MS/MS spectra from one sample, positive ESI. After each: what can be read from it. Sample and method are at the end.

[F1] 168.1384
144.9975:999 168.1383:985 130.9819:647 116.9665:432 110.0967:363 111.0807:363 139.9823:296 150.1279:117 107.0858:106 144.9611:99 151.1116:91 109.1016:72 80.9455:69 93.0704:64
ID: Ion C10H18NO+, likely [M+H]+ of C10H17NO; structure open. Some main peaks are unassigned, so the spectrum may be mixed. tR 1.3 min.

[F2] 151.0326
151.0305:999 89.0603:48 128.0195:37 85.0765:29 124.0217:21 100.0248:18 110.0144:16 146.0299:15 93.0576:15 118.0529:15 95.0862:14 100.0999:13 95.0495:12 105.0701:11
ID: Mass differences fit HCN to 124.0217. tR 1.3 min.

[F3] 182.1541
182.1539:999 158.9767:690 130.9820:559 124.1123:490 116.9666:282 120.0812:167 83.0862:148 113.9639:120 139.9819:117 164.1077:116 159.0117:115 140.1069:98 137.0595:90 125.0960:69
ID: Ion formula probably C11H20NO+. Possibly formed in the source. tR 1.4 min.

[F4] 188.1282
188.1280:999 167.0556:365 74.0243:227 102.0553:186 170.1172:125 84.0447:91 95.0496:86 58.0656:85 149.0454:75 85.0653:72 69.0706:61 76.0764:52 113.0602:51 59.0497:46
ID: Composition C9H18NO3+; not identified further. tR 1.4 min.
Candidates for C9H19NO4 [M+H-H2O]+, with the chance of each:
0.25 Dexpanthenol, CC(C)(CO)C(O)C(=O)NCCCO
0.75 not listed
Fragment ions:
58.0656 C3H8N+
59.0497 C3H7O+
69.0706 C5H9+
74.0243 C2H4NO2+
76.0764 C3H10NO+
84.0447 C4H6NO+
85.0653 C5H9O+
95.0496 C6H7O+
102.0553 C4H8NO2+
113.0602 C6H9O2+
170.1172 C9H16NO2+
188.1280 C9H18NO3+ precursor

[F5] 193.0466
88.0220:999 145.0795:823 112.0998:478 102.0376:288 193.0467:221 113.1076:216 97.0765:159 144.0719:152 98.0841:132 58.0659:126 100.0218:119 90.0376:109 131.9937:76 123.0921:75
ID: Ranked ion formulas (unconfirmed): C6H13N2OS2+, score 0.76. If right, neutral C6H12N2OS2, [M+H]+. Assuming C6H13N2OS2+: assigned ions: 145.0795 C6H13N2S+, 131.9937 C4H6NS2+, 113.1076 C6H13N2+, 102.0376 C4H8NS+, 100.0218 C4H6NS+, 97.0765 C5H9N2+, 90.0376 C3H8NS+, 88.0220 C3H6NS+, 58.0659 C3H8N+. tR 1.4 min.

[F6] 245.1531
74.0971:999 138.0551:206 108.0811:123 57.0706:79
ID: Fragments with one fitting formula: 108.0811 C7H10N+, 74.0971 C4H12N+. tR 1.4 min.

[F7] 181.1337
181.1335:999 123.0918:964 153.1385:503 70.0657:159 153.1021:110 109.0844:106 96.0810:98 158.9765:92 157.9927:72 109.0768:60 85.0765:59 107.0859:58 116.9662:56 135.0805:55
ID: Ion formula probably C10H17N2O+. tR 1.4 min.
Fragment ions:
70.0657 C4H8N+
85.0765 C4H9N2+
96.0810 C6H10N+
107.0859 C8H11+
109.0768 C6H9N2+
123.0918 C7H11N2+
135.0805 C9H11O+
153.1021 C8H13N2O+
153.1385 C9H17N2+
181.1335 C10H17N2O+ precursor

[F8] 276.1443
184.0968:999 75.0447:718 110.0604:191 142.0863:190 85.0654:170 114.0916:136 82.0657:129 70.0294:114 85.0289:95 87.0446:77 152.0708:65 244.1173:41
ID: Ion C12H22NO6+, likely [M+H]+ of C12H21NO6; structure open. tR 1.4 min.
Fragment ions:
70.0294 C3H4NO+
75.0447 C3H7O2+
82.0657 C5H8N+
85.0289 C4H5O2+
85.0654 C5H9O+
87.0446 C4H7O2+
110.0604 C6H8NO+
114.0916 C6H12NO+
142.0863 C7H12NO2+
184.0968 C9H14NO3+

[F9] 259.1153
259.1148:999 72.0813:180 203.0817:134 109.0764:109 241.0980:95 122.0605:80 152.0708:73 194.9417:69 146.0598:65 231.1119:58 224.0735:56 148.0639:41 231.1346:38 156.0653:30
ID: Fragments with one fitting formula: 152.0708 C8H10NO2+, 122.0605 C7H8NO+, 109.0764 C6H9N2+, 72.0813 C4H10N+. tR 1.5 min.

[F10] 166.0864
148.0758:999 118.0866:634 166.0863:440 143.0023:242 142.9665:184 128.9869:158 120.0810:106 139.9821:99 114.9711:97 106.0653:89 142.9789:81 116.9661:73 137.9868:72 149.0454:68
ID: Ion C9H12NO2+, likely [M+H]+ of C9H11NO2; structure open. tR 1.5 min.

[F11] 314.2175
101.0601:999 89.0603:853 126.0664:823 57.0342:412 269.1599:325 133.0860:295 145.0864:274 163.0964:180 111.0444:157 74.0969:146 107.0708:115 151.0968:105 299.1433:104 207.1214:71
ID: Ion formula probably C13H32NO7+. The call may need more than this one scan. tR 1.5 min.
Fragment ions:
57.0342 C3H5O+
89.0603 C4H9O2+
101.0601 C5H9O2+
107.0708 C4H11O3+
111.0444 C6H7O2+
133.0860 C6H13O3+
145.0864 C7H13O3+
151.0968 C6H15O4+
163.0964 C7H15O4+
269.1599 C11H25O7+

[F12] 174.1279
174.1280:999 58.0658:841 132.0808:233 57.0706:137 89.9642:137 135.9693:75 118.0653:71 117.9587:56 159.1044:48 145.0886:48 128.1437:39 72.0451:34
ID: Ion C12H16N+, likely [M+H]+ of C12H15N; structure open. tR 1.5 min.
Candidates, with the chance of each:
0.17 6-tert-butyl-3aH-indole, CC(C)(C)C1=CC2=NC=CC2C=C1 as [M+H]+
0.12 N-ethyl-4-ethynyl-N-methylcyclohepta-1,3,6-trien-1-amine, C#CC1=CC=C(N(C)CC)C=CC1 as [M+H]+
0.06 3-propan-2-yl-6,7-dihydroquinoline, CC(C)c1cnc2c(c1)=CCCC=2 as [M+H]+
0.05 Phendimetrazine, CC1C(c2ccccc2)OCCN1C as [M+H-H2O]+
0.04 8-propan-2-yl-3,4-dihydroquinoline, CC(C)c1cccc2c1N=CCC2 as [M+H]+
0.56 not listed
Fragment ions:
57.0706 C4H9+
58.0658 C3H8N+
118.0653 C8H8N+
132.0808 C9H10N+
174.1280 C12H16N+ precursor

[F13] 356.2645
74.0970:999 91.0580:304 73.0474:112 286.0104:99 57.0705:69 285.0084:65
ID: Fragments with one fitting formula: 74.0970 C4H12N+, 57.0705 C4H9+. tR 1.5 min.

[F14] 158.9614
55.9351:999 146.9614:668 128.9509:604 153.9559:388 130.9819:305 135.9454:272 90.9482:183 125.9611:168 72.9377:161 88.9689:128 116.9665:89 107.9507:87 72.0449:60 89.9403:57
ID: Reads as inorganic or metal-containing ion. tR 1.6 min.

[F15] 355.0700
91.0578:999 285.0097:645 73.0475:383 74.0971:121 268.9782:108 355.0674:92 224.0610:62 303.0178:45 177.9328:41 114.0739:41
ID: Reads as siloxane background ion. tR 1.6 min.

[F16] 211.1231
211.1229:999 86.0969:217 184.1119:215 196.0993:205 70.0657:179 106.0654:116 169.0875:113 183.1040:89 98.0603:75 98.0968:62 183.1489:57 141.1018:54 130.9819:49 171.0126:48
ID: Composition C14H15N2+; not identified further. tR 1.6 min.

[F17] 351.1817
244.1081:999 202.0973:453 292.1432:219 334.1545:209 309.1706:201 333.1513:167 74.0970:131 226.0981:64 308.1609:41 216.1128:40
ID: Ion formula probably C20H23N4O2+. tR 1.6 min.
Fragment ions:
74.0970 C4H12N+
202.0973 C11H12N3O+
226.0981 C13H12N3O+
244.1081 C13H14N3O2+

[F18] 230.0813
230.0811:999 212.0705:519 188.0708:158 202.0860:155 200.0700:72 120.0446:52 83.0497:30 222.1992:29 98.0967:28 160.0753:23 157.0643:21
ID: Ion C13H12NO3+, likely [M+H]+ of C13H11NO3; structure open. tR 1.6 min.
Fragment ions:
83.0497 C5H7O+
120.0446 C7H6NO+
157.0643 C11H9O+
160.0753 C10H10NO+
188.0708 C11H10NO2+
202.0860 C12H12NO2+
212.0705 C13H10NO2+
230.0811 C13H12NO3+ precursor

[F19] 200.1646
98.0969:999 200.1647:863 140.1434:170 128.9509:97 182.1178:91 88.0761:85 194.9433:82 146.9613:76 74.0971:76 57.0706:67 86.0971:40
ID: Ion C11H22NO2+, likely [M+H]+ of C11H21NO2; structure open. tR 1.6 min.
Fragment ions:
57.0706 C4H9+
74.0971 C4H12N+
86.0971 C5H12N+
88.0761 C4H10NO+
98.0969 C6H12N+
140.1434 C9H18N+
200.1647 C11H22NO2+ precursor

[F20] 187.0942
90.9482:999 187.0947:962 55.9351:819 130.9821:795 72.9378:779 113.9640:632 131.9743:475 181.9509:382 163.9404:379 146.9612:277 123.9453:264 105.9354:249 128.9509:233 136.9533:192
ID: Composition C7H16NaO4+; not identified further. This ion alone may not settle the call. Some main peaks are unassigned, so the spectrum may be mixed. tR 1.6 min.

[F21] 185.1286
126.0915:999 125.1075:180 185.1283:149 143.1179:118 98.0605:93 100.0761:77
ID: Likely N-[3-(2-oxopyrrolidin-1-yl)propyl]acetamide, CC(=O)NCCCN1CCCC1=O (C9H16N2O2, [M+H]+). tR 1.6 min.
Candidates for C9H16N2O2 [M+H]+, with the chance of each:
0.76 N-[3-(2-oxopyrrolidin-1-yl)propyl]acetamide, CC(=O)NCCCN1CCCC1=O
0.24 not listed
Fragment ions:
98.0605 C5H8NO+
100.0761 C5H10NO+
125.1075 C7H13N2+
126.0915 C7H12NO+ (piece *CCCN1CCCC1=O)
143.1179 C7H15N2O+
185.1283 C9H17N2O2+ precursor

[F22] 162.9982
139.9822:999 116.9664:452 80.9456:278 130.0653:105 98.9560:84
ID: Reads as inorganic or metal-containing ion. tR 1.6 min.

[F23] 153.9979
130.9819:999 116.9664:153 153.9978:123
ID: Reads as inorganic or metal-containing ion. tR 1.6 min.

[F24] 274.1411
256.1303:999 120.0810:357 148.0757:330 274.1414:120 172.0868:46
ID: Mass differences fit H2O to 256.1303. Fragments with one fitting formula: 148.0757 C9H10NO+, 120.0810 C8H10N+. tR 1.7 min.

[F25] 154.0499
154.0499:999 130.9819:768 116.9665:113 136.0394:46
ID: Ion formula probably C7H8NO3+. The call may need more than this one scan. tR 1.7 min.

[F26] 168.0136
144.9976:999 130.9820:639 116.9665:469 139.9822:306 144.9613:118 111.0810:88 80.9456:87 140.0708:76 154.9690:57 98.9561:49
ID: Reads as inorganic or metal-containing ion. tR 1.7 min.

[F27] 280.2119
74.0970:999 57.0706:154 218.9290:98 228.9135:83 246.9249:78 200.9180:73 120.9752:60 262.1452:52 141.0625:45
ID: Fragments with one fitting formula: 74.0970 C4H12N+. Ranked ion formulas (unconfirmed): C13H30NO5+, score 0.27. tR 1.7 min.

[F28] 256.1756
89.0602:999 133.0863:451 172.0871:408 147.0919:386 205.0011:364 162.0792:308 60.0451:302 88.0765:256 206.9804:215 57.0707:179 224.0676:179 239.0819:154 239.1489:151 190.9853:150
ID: Ion formula probably C10H26NO6+. tR 1.7 min.

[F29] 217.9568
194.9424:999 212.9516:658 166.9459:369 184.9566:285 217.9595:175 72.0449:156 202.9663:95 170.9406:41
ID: Reads as inorganic or metal-containing ion. tR 1.7 min.

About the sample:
Mass spectrometer: Q Exactive HF
Preparation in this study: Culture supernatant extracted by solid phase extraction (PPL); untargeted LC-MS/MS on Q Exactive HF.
Run details: material: culture supernatant; extract: solid phase extraction (PPL)
Dataset: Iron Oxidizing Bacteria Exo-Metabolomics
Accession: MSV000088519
